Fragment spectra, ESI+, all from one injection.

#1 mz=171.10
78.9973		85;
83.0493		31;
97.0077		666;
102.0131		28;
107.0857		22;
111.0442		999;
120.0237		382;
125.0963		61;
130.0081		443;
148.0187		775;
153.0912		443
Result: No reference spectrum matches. No formula scored well. By mass alone: 125.0963 C8H13O+, 111.0442 C6H7O2+. Retention 5.7 min.

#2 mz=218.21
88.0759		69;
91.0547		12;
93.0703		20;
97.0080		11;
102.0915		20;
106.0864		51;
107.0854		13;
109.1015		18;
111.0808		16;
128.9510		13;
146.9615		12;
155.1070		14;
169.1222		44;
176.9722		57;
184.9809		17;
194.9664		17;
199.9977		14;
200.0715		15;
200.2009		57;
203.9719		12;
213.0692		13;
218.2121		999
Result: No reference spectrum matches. No formula scored well. By mass alone: 106.0864 C4H12NO2+, 102.0915 C5H12NO+, 88.0759 C4H10NO+. Retention 5.5 min.

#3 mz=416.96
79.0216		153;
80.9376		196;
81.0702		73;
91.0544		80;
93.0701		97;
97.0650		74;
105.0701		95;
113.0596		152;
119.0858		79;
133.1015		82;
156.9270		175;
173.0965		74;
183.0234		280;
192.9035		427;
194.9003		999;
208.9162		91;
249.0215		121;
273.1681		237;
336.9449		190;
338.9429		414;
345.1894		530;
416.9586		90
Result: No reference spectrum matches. No formula scored well. By mass alone: 133.1015 C10H13+, 119.0858 C9H11+, 105.0701 C8H9+, 93.0701 C7H9+, 91.0544 C7H7+. Retention 6.8 min.

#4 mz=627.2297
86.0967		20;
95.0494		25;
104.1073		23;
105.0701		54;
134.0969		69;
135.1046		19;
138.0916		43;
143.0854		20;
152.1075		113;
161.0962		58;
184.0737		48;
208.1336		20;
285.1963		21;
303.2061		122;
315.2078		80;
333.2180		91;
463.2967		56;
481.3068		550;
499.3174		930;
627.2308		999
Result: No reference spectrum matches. No formula scored well. By mass alone: 152.1075 C9H14NO+, 134.0969 C9H12N+, 105.0701 C8H9+. Retention 6.5 min.

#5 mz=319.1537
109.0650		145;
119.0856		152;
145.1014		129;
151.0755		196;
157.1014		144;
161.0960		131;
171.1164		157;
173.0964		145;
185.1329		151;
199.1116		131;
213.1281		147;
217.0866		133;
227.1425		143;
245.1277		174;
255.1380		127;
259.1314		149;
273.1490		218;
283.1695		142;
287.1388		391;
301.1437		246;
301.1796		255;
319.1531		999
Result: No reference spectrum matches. No formula scored well. By mass alone: 171.1164 C13H15+, 157.1014 C12H13+, 145.1014 C11H13+, 119.0856 C9H11+, 109.0650 C7H9O+. Retention 6.5 min.

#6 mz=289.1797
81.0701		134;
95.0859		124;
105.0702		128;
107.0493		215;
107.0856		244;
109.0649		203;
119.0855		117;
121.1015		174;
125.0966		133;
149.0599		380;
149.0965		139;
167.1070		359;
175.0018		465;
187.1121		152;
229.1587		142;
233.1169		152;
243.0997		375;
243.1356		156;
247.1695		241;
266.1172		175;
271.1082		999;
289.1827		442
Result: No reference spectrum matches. No formula scored well. By mass alone: 149.0965 C10H13O+, 121.1015 C9H13+, 109.0649 C7H9O+, 107.0856 C8H11+, 107.0493 C7H7O+. Retention 6.2 min.

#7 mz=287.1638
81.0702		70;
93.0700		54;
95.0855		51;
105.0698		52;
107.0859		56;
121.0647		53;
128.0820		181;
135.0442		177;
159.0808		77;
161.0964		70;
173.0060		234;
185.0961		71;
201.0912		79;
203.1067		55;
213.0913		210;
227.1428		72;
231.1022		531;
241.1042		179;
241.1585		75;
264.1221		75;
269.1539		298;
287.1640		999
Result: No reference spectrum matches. No formula scored well. By mass alone: 128.0820 C5H10N3O+, 107.0859 C8H11+, 105.0698 C8H9+, 93.0700 C7H9+, 81.0702 C6H9+. Retention 5.9 min.

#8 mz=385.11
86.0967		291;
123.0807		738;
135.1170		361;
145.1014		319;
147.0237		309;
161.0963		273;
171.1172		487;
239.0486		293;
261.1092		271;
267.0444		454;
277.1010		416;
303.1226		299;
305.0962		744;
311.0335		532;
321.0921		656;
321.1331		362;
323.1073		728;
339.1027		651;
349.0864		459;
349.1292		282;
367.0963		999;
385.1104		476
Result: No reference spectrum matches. No formula scored well. By mass alone: 171.1172 C13H15+, 145.1014 C11H13+, 135.1170 C10H15+, 123.0807 C8H11O+, 86.0967 C5H12N+. Retention 4.8 min.

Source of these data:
Study organism: Pseudonitzschia
Instrument: Q-Exactive
Study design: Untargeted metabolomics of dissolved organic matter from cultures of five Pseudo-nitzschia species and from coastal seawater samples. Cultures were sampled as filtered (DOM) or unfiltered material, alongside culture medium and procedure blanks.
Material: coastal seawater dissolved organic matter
Setting: coastal seawater site
Extract: unfiltered
Project: Pseudonitzschia Metabolomes
Keywords: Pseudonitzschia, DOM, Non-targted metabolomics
